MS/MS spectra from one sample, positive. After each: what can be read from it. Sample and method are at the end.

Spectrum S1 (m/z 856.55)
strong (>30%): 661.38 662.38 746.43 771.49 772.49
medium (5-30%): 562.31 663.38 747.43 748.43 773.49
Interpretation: Ion C44H75N5NaO10+, likely [M+Na]+ of C44H75N5O10; structure open. Class: Peptidomimetics. Confidence 0.79. It comes off at 422 s.
Structure candidates for C44H75N5O10 [M+Na]+, most likely first: Aurilide B, CCC=C(C)C1OC(=O)C(C)N(C)C(=O)C(C(C)C)NC(=O)CN(C)C(=O)C(C(C)CC)N(C)C(=O)C(C(C)C)NC(=O)C(C(C)CC)OC(=O)C(C)=CCC(O)C1C 10%; Aurilide A, CCC=C(C)C1OC(=O)C(C)N(C)C(=O)C(C(C)C)NC(=O)CN(C)C(=O)C(CC(C)C)N(C)C(=O)C(C(C)C)NC(=O)C(C(C)CC)OC(=O)C(C)=CCC(O)C1C 4%; not listed 86%

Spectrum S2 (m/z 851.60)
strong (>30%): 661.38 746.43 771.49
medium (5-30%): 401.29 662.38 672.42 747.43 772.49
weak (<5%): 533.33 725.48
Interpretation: Tentative composition C44H79N6O10+. This ion alone may not settle the call. It comes off at 425 s.

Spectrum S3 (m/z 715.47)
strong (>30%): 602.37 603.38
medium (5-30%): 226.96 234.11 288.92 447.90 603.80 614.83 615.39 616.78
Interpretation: Tentative composition C37H64N4NaO8+. A better scan would help confirm this. Confidence 0.72. It comes off at 438 s.
Structure candidates for C37H64N4O8 [M+Na]+, most likely first: CCCCCCC1OC(=O)C(C(C)C)N(C)C(=O)C2CCCN2C(=O)C(C(C)C)OC(=O)C(C(C)C)N(C)C(=O)C(C(C)C)NC(=O)C1C (in silico) 4%; Veraguamide I, (rel)-, CCCCCC1OC(=O)C(C(C)C)N(C)C(=O)C2CCCN2C(=O)C(C(C)CC)OC(=O)C(C(C)C)N(C)C(=O)C(C(C)C)N=C(O)C1C 4%; CCCCCC1OC(=O)C(C(C)C)N(C)C(=O)C2CCCN2C(=O)C(C(C)C)OC(=O)C(C(C)CC)N(C)C(=O)C(C(C)C)NC(=O)C1C (in silico) 3%; not listed 89%

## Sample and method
Species: Cyanobacteria
Instrument: maXis
Preparation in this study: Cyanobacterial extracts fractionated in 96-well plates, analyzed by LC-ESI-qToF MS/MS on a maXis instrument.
Method: LC-ESI-qToF MS/MS, maXis
Data set: Cyanobacteria
MassIVE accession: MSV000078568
